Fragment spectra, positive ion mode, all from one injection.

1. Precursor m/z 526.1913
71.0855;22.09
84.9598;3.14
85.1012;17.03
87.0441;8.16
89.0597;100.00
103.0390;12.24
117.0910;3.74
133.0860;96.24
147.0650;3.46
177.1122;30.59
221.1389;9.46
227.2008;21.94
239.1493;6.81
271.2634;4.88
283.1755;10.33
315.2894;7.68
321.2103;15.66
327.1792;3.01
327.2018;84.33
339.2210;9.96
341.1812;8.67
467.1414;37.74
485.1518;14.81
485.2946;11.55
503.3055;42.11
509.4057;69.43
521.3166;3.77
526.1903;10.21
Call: By mass alone: 103.0390 C4H7O3+, 89.0597 C4H9O2+, 87.0441 C4H7O2+, 85.1012 C6H13+, 71.0855 C5H11+. No confident formula. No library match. The spectrum may be mixed. Retention time: 3.9 min. Energy setting: 35.

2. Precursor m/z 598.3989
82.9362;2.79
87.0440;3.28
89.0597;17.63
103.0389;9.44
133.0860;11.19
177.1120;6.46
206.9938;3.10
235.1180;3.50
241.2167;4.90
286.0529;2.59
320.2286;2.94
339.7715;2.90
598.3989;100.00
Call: By mass alone: 103.0389 C4H7O3+, 89.0597 C4H9O2+, 87.0440 C4H7O2+. No confident formula. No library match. The spectrum may be mixed. Retention time: 3.9 min. Energy setting: 35.

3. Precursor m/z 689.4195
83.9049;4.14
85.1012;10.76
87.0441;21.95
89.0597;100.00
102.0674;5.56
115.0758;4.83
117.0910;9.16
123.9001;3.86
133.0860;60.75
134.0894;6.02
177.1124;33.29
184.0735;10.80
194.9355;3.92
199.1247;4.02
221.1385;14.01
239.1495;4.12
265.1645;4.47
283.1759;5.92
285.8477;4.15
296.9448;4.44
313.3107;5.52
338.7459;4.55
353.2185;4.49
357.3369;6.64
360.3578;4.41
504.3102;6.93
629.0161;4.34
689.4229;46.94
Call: By mass alone: 117.0910 C6H13O2+, 89.0597 C4H9O2+, 87.0441 C4H7O2+, 85.1012 C6H13+. No confident formula. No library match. The spectrum may be mixed. Retention time: 3.9 min. Energy setting: 35.

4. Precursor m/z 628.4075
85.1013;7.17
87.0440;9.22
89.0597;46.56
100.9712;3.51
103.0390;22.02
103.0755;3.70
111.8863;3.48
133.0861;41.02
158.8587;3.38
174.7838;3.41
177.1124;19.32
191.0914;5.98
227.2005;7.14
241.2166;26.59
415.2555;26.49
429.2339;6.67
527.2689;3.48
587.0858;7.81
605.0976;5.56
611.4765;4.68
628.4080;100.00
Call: By mass alone: 103.0755 C5H11O2+, 103.0390 C4H7O3+, 89.0597 C4H9O2+, 87.0440 C4H7O2+, 85.1013 C6H13+. Formula candidates: C33H58NO10+ (70% of fragment height). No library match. Retention time: 3.9 min. Energy setting: 35.

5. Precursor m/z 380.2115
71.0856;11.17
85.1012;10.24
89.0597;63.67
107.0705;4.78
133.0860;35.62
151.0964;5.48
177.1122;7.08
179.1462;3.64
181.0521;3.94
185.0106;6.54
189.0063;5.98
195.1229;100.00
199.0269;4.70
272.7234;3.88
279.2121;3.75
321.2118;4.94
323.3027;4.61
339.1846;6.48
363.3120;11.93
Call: By mass alone: 89.0597 C4H9O2+, 85.1012 C6H13+, 71.0856 C5H11+. Formula candidates: C17H34NO6S+ (78% of fragment height). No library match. The spectrum may be mixed. Retention time: 3.9 min. Energy setting: 35.

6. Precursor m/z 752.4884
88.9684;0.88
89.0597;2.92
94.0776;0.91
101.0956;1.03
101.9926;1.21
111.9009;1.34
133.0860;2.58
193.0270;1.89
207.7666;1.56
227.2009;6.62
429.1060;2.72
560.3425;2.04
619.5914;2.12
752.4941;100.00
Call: By mass alone: 89.0597 C4H9O2+. No confident formula. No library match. The spectrum may be mixed. Retention time: 3.9 min. Energy setting: 35.

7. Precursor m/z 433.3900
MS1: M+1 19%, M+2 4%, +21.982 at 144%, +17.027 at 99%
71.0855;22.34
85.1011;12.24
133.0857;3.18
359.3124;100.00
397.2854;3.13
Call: Tentative composition C25H53O5+. This scan alone may not settle the call. Retention time: 3.9 min. Energy setting: 35.

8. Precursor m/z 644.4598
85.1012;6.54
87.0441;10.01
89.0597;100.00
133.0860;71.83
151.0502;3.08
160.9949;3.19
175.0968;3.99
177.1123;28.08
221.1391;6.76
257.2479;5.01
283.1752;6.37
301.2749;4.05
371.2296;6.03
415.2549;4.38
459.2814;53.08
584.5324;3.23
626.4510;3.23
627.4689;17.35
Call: By mass alone: 89.0597 C4H9O2+, 87.0441 C4H7O2+, 85.1012 C6H13+. No confident formula. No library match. The spectrum may be mixed. Retention time: 3.9 min. Energy setting: 35.

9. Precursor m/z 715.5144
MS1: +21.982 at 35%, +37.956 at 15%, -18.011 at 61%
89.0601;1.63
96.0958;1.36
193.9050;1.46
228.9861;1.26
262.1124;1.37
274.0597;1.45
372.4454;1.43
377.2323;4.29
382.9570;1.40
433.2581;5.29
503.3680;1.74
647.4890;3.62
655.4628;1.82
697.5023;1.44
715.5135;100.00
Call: Losses from the precursor: H2O to 697.5023. By mass alone: 89.0601 C4H9O2+. No confident formula. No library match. Retention time: 3.9 min. Energy setting: 35.

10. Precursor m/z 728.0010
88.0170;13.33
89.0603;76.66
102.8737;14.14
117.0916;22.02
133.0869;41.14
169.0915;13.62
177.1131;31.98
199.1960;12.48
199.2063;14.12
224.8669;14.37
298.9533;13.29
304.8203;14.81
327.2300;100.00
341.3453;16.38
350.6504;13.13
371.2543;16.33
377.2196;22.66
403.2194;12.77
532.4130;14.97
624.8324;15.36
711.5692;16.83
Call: By mass alone: 117.0916 C6H13O2+, 89.0603 C4H9O2+. No confident formula. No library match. The spectrum may be mixed. Retention time: 3.9 min. Energy setting: 35.

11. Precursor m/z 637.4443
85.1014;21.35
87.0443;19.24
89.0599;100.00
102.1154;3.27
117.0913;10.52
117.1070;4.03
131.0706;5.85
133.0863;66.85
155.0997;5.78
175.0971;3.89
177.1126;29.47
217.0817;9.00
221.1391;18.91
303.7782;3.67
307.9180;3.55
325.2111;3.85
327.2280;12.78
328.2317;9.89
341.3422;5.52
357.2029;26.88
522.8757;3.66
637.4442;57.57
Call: By mass alone: 131.0706 C6H11O3+, 117.0913 C6H13O2+, 89.0599 C4H9O2+, 87.0443 C4H7O2+, 85.1014 C6H13+. No confident formula. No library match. The spectrum may be mixed. Retention time: 3.9 min. Energy setting: 35.

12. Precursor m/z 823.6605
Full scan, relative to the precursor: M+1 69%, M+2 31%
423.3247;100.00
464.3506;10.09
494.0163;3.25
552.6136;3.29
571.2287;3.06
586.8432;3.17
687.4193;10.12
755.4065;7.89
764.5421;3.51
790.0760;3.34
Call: Tentative composition C54H88NaO4+. This scan alone may not settle the call. Retention time: 3.9 min. Energy setting: 35.

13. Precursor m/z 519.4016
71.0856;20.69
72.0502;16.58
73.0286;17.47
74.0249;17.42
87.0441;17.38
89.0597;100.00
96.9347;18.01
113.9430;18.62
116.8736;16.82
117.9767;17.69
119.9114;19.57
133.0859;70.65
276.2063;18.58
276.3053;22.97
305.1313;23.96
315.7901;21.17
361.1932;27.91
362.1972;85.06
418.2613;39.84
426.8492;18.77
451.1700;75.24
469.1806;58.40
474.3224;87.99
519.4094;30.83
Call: By mass alone: 89.0597 C4H9O2+, 87.0441 C4H7O2+, 73.0286 C3H5O2+, 71.0856 C5H11+. No confident formula. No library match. Retention time: 3.9 min. Energy setting: 35.

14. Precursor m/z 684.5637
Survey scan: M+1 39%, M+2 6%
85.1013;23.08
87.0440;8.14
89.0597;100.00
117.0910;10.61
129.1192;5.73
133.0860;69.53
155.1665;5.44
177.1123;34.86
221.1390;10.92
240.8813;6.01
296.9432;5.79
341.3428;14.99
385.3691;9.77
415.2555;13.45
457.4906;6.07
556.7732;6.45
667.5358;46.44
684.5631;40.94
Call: [M+NH4]+ of C36H74O10; a weak lead is CCCCCCCCCCCCCCCCCCOCCOCCOCCOCCOCCOCCOCCOCCOCCO or something close to it. Class: Organooxygen compounds. Retention time: 3.9 min. Energy setting: 35.
Peak assignments: 85.1013 C6H13+; 87.0440 C4H7O2+; 117.0910 C6H13O2+; 341.3428 C22H45O2+; 415.2555 C18H39O10+; 667.5358 C36H75O10+ loss of NH3; 684.5631 C36H78NO10+ (precursor)
Ranked candidates for C36H74O10 [M+NH4]+: 56% CCCCCCCCCCCCCCCCCCOCCOCCOCCOCCOCCOCCOCCOCCOCCO; 44% other

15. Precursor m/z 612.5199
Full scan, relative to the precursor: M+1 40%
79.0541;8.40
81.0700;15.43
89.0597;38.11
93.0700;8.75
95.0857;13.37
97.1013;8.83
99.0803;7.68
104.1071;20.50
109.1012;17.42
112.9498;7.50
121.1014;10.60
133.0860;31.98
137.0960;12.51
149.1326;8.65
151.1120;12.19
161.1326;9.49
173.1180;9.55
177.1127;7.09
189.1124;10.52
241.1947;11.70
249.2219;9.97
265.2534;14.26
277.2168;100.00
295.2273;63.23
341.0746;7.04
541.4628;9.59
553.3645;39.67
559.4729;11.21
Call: Tentative composition C36H70NO6+. Retention time: 4.0 min. Energy setting: 35.
Peak assignments: 79.0541 C6H7+; 81.0700 C6H9+; 93.0700 C7H9+; 95.0857 C7H11+; 97.1013 C7H13+; 99.0803 C6H11O+; 109.1012 C8H13+; 121.1014 C9H13+; 137.0960 C9H13O+; 149.1326 C11H17+; 151.1120 C10H15O+; 161.1326 C12H17+; 173.1180 C9H17O3+; 189.1124 C9H17O4+; 241.1947 C18H25+; 249.2219 C17H29O+; 265.2534 C18H33O+; 277.2168 C18H29O2+; 295.2273 C18H31O3+; 541.4628 C36H61O3+ loss of H9NO3; 559.4729 C36H63O4+ loss of 2 H2O + NH3

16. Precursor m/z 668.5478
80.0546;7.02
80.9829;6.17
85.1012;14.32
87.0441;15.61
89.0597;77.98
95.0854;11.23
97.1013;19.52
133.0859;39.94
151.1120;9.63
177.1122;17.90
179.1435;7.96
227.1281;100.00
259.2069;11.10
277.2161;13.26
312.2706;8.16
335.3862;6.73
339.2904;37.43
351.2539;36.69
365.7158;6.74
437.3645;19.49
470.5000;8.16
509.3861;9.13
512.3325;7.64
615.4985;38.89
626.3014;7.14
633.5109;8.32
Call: Tentative composition C39H74NO7+. The spectrum may be mixed. Retention time: 4.0 min. Energy setting: 35.
Peak assignments: 85.1012 C6H13+; 87.0441 C4H7O2+; 95.0854 C7H11+; 97.1013 C7H13+; 151.1120 C10H15O+; 179.1435 C12H19O+; 227.1281 C12H19O4+; 277.2161 C18H29O2+; 339.2904 C21H39O3+; 351.2539 C21H35O4+; 615.4985 C39H67O5+ loss of 2 H2O + NH3; 633.5109 C39H69O6+ loss of H2O + NH3

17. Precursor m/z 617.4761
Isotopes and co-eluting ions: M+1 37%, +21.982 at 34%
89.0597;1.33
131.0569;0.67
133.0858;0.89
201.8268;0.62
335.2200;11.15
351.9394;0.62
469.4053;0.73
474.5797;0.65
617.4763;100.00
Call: Likely formula C36H66O6 ([M+Na]+, ion C36H66NaO6+). This ion alone may not settle the call. Retention time: 4.0 min. Energy setting: 35.
Peak assignments: 335.2200 C18H32NaO4+; 617.4763 C36H66NaO6+ (precursor)

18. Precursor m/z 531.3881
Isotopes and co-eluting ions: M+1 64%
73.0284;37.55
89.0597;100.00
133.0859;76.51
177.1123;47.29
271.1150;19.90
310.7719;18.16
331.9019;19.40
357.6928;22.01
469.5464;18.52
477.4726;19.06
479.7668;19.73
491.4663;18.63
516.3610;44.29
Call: By mass alone: 89.0597 C4H9O2+, 73.0284 C3H5O2+. No confident formula. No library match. Retention time: 4.0 min. Energy setting: 35.

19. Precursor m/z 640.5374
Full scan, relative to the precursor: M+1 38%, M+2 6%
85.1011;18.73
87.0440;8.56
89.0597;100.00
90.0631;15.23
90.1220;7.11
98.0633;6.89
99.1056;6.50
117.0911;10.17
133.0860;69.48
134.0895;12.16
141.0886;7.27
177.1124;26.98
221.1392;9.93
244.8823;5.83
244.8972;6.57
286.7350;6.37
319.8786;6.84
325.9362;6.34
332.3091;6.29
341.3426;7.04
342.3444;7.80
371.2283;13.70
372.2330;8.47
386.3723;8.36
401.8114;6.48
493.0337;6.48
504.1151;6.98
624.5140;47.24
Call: [M+NH4]+ of C34H70O9; a weak lead is CCCCCCCCCCCCCCCCCCOCCOCCOCCOCCOCCOCCOCCOCCO or something close to it. Retention time: 4.0 min. Energy setting: 35.
Peak assignments: 85.1011 C6H13+; 87.0440 C4H7O2+; 117.0911 C6H13O2+; 341.3426 C22H45O2+; 371.2283 C16H35O9+
Ranked candidates for C34H70O9 [M+NH4]+: 52% CCCCCCCCCCCCCCCCCCOCCOCCOCCOCCOCCOCCOCCOCCO; 48% other

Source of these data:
Source: Homo sapiens
Instrument: Obitrap ID-X Tribrid
Material: tibial bone
Method: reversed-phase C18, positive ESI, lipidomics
Decomposition stage: Fresh
Time: 2-10 days (fresh, pre-placement)
Clinical group: deceased body donor
Data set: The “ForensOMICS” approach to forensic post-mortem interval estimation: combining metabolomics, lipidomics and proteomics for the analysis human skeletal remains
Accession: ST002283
